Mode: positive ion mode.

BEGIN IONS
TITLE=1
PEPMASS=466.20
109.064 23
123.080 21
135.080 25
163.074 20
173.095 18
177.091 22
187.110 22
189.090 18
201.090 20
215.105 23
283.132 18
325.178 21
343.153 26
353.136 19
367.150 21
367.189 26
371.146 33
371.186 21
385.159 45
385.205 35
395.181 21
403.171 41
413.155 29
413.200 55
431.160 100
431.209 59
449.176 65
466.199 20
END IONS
Likely calcium adduct ion: CaC18H38N2O7S+. tR 369 s.

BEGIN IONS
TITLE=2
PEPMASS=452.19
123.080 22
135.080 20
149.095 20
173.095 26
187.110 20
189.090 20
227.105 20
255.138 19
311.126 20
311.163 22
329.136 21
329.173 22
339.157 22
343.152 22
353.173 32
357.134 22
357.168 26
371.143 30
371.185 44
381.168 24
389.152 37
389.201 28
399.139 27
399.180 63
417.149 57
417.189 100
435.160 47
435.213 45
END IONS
Fragments with one fitting formula: 135.080 C9H11O+, 123.080 C8H11O+. tR 369 s.

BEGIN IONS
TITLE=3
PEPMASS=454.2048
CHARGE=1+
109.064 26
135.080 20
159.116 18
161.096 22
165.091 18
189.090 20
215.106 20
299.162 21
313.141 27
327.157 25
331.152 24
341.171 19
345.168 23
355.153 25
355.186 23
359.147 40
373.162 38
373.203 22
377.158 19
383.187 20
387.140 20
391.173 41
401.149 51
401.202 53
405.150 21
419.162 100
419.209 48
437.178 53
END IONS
Fragments with one fitting formula: 165.091 C10H13O2+, 159.116 C12H15+, 135.080 C9H11O+, 109.064 C7H9O+. tR 370 s.

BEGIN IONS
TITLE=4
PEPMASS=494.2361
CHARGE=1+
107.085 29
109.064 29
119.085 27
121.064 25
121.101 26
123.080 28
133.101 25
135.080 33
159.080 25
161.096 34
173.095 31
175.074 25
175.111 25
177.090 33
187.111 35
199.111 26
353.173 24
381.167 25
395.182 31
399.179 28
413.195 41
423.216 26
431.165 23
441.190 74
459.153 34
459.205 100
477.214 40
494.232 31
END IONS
Fragments with one fitting formula: 135.080 C9H11O+, 133.101 C10H13+, 123.080 C8H11O+, 121.101 C9H13+, 121.064 C8H9O+, 119.085 C9H11+, 109.064 C7H9O+, 107.085 C8H11+. tR 371 s.

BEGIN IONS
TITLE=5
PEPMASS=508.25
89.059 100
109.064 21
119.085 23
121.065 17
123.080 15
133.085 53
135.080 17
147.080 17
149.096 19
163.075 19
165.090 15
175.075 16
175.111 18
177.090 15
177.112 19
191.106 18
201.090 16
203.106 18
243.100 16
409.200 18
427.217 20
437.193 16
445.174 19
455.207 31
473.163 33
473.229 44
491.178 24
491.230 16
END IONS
Fragments with one fitting formula: 165.090 C10H13O2+, 149.096 C10H13O+, 135.080 C9H11O+, 133.085 C6H13O3+, 123.080 C8H11O+, 121.065 C8H9O+, 119.085 C9H11+, 109.064 C7H9O+, 89.059 C4H9O2+. Often a marker: 133.085 (polyethylene glycol unit), 89.059 (polyethylene glycol unit); isomers are possible. tR 372 s.

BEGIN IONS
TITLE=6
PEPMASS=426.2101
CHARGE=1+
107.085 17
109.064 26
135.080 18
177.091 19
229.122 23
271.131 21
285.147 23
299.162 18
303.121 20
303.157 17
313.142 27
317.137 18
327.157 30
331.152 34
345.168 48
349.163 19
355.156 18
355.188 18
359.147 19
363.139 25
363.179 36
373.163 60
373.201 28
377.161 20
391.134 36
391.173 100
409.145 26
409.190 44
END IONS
Fragments with one fitting formula: 135.080 C9H11O+, 109.064 C7H9O+, 107.085 C8H11+. tR 372 s.

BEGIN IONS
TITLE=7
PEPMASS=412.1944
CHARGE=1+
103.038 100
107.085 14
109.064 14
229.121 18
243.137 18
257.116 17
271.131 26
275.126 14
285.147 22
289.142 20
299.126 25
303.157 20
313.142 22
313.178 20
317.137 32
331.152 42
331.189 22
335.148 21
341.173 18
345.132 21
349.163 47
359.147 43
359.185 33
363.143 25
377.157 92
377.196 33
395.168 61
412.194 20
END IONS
Fragments with one fitting formula: 109.064 C7H9O+, 107.085 C8H11+, 103.038 C4H7O3+. tR 372 s.

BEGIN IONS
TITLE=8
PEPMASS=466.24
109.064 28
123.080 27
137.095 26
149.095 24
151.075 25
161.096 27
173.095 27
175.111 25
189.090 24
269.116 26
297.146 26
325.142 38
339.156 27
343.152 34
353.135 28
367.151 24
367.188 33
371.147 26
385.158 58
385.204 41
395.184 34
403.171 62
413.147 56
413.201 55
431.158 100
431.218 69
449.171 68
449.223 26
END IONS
Fragments with one fitting formula: 149.095 C10H13O+, 137.095 C9H13O+, 123.080 C8H11O+, 109.064 C7H9O+. tR 373 s.

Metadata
Source given for the study: environmental samples
Instrument: Q Exactive
Sample: method: C18 reverse phase, positive mode, Q Exactive; setting: Amazon rain-forest soil; extract: solid phase extraction (PPL), methanol; material: soil dissolved organic matter
Project: Soil DOM
MassIVE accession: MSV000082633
